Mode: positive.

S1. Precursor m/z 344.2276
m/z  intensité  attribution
89.0597  100  C4H9O2+ (*CCOCCO)
90.9766  15
91.8892  11
133.0860  81  C6H13O3+ (*CCOCCOCCO)
167.8890  6
177.1122  7  C8H17O4+ (*CCOCCOCCOCCO)
232.0354  7
260.7955  6
327.2018  26  C14H31O8+ (NH3 lost)
328.2052  11
-> [M+NH4]+ of C14H30O8, probably heptaethylene glycol, OCCOCCOCCOCCOCCOCCOCCO. Likely class: Organooxygen compounds. A better scan would help confirm this. Confidence 0.88. RT 2.3 min.
Structure candidates for C14H30O8 [M+NH4]+, most likely first: heptaethylene glycol, OCCOCCOCCOCCOCCOCCOCCO 0.88; none of these 0.12

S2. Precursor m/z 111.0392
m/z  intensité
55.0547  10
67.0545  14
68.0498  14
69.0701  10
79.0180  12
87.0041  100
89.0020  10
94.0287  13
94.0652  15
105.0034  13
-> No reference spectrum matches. No formula scored well. RT 3.2 min.

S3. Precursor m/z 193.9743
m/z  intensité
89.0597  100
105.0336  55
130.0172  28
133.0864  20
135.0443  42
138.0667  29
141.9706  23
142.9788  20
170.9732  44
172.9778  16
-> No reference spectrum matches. No formula scored well. RT 3.5 min.

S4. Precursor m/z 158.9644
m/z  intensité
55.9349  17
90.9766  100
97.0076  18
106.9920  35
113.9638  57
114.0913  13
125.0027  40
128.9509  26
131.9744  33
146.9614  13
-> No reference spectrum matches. No formula scored well. RT 3.5 min.

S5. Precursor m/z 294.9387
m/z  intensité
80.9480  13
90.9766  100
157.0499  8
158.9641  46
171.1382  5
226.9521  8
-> Likely inorganic or metal-containing ion. Confidence 0.80. RT 3.7 min.

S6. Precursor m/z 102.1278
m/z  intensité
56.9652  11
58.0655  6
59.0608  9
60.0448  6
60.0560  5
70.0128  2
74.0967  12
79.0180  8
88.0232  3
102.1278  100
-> [M+H]+ of C6H15N, probably Triethylamine, CCN(CC)CC. RT 4.0 min.

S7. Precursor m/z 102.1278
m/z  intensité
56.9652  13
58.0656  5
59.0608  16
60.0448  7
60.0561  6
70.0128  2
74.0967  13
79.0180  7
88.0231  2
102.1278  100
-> Ion formula probably C6H16N+. RT 4.8 min.

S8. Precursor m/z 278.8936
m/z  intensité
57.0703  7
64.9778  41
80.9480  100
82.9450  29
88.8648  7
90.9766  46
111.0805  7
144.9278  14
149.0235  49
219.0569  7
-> Likely inorganic or metal-containing ion. Confidence 0.80. RT 4.9 min.

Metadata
Sample: a blank or control run
